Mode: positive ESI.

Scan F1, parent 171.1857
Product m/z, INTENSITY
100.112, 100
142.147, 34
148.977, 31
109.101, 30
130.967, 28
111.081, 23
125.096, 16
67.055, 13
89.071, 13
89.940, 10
Likely formula C10H22N2 ([M+H]+, ion C10H23N2+). Elutes at 2.6 min.

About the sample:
Sample origin: Homo sapiens
Acquired on: Q Exactive
Study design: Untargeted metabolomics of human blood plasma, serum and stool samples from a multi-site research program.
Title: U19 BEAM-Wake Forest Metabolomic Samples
Tags: Serum, Plasma, Fecal
